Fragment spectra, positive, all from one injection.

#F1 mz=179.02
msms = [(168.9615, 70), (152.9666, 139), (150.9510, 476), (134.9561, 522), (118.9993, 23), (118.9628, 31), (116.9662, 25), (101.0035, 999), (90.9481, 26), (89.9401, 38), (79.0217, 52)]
Reads as inorganic or metal-containing ion. Confidence 0.80. RT = 1.8 min

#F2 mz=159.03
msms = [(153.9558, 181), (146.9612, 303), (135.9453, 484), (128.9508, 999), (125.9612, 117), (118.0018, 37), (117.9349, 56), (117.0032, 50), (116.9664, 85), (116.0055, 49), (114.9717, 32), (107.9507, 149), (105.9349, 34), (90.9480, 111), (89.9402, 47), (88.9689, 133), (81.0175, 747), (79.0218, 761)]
Reads as inorganic or metal-containing ion. Confidence 0.80. RT = 1.8 min

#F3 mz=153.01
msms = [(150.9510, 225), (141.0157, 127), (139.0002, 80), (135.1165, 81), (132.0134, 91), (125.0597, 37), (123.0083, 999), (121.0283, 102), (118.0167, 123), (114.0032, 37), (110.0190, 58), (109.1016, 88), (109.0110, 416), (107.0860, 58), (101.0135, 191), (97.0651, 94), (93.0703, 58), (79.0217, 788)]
No formula scored well. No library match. RT = 1.8 min

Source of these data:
Acquired on: Q Exactive
Preparation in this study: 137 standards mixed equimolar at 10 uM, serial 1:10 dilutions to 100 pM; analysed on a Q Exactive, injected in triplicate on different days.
Material: mixture of 137 standard compounds
Dose: 10 uM
Method: Q Exactive
Run type: standard
Study: 137 Standarts QE No Background
Keywords: Calibration Curve, 137 Standards
